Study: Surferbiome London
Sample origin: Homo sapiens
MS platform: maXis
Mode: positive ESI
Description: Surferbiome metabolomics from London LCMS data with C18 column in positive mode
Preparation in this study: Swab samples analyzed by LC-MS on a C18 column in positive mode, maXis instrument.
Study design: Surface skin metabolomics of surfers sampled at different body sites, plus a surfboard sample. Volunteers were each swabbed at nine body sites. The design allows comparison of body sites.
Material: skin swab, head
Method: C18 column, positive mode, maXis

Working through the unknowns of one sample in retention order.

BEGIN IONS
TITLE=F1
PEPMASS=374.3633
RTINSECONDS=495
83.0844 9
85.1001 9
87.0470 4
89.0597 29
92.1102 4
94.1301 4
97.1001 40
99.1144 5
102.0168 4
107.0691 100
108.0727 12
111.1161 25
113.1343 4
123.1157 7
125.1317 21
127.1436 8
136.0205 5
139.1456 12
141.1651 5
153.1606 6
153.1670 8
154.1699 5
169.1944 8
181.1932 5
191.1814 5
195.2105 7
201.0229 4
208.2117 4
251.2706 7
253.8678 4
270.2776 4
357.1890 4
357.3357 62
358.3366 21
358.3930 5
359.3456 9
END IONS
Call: Likely formula C22H44O3 ([M+NH4]+, ion C22H48NO3+). Confidence 0.88.
Fragment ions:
83.0844 = C6H11+
85.1001 = C6H13+
97.1001 = C7H13+
107.0691 = C4H11O3+
111.1161 = C8H15+
123.1157 = C9H15+
125.1317 = C9H17+
169.1944 = C12H25+
195.2105 = C14H27+ loss of C8H21NO3
270.2776 = C17H36NO+ loss of C5H12O2
357.3357 = C22H45O3+ loss of NH3
Ranked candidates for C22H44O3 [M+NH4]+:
2-[2-[(Z)-octadec-9-enoxy]ethoxy]ethanol, CCCCCCCCC=CCCCCCCCCOCCOCCO (48%)
something else (52%)

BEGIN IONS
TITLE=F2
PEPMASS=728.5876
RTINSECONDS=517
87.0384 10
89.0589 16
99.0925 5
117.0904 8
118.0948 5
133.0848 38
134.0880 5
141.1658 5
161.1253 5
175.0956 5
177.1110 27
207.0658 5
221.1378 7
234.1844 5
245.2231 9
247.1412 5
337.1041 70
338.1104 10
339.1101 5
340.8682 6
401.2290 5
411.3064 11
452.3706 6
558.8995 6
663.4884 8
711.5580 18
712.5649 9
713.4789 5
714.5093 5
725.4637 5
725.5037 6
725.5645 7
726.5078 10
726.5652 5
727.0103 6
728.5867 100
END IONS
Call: Likely formula C38H78O11 ([M+NH4]+, ion C38H82NO11+).

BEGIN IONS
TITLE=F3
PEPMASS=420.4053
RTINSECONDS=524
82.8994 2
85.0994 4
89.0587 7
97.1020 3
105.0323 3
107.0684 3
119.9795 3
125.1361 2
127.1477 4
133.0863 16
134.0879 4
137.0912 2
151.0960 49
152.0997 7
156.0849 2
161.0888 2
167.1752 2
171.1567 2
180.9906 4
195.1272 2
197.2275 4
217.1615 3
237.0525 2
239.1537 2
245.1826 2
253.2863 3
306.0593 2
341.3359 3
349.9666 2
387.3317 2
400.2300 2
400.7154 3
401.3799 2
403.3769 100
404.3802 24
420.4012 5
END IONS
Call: Best ion formula, uncertain: C24H54NO4+. A better scan would help confirm this. Confidence 0.72.
Fragment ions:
151.0960 = C6H15O4+
403.3769 = C24H51O4+ loss of NH3
420.4012 = precursor
Ranked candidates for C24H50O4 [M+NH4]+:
2-[2-(2-octadecoxyethoxy)ethoxy]ethanol, CCCCCCCCCCCCCCCCCCOCCOCCOCCO (24%)
something else (76%)

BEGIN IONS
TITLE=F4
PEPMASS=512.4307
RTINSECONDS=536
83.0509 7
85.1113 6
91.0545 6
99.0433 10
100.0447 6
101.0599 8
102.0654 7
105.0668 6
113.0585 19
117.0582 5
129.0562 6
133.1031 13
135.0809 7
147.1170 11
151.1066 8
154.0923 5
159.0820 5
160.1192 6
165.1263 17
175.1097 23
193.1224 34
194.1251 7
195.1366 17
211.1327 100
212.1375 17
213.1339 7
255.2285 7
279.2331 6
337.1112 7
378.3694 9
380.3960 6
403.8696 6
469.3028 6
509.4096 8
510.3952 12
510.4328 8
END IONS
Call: Best ion formula, uncertain: C30H58NO5+. Confidence 0.55.
Fragment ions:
91.0545 = C7H7+
99.0433 = C5H7O2+
101.0599 = C5H9O2+
113.0585 = C6H9O2+
147.1170 = C11H15+
165.1263 = C11H17O+
193.1224 = C12H17O2+
195.1366 = C12H19O2+
211.1327 = C12H19O3+
378.3694 = C25H48NO+ loss of C5H10O4

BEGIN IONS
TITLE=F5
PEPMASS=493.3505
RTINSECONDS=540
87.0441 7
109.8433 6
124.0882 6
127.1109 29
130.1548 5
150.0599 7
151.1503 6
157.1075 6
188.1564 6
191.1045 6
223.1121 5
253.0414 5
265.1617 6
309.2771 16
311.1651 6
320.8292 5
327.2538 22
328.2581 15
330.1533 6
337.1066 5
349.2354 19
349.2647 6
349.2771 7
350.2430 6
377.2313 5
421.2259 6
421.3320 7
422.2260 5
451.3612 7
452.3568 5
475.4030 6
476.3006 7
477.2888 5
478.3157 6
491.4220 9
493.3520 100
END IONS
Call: Low-mass fragments fit 157.1075 C6H13N4O+, 87.0441 C4H7O2+.

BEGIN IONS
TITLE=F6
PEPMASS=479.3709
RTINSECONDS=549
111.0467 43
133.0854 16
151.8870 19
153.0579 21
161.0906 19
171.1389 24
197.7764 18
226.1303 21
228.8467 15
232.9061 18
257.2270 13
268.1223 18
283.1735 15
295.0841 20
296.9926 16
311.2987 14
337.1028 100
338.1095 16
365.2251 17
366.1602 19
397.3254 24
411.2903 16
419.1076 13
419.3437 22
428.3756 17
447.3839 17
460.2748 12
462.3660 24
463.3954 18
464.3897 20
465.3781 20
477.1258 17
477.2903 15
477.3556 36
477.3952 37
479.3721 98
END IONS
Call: Best ion formula, uncertain: C27H52NaO5+. Another ion of the same compound would help confirm this. Some main peaks are unassigned, so the spectrum may be mixed.

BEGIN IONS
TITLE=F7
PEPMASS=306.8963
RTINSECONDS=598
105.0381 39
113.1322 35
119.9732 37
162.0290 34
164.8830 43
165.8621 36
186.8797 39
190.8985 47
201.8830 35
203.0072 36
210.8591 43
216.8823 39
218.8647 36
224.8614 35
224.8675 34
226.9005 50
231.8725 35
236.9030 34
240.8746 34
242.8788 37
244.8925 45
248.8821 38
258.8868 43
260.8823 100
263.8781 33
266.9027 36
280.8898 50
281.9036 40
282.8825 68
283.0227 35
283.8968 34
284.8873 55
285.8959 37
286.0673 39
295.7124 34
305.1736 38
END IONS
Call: Likely inorganic or metal-containing ion. Confidence 0.65.
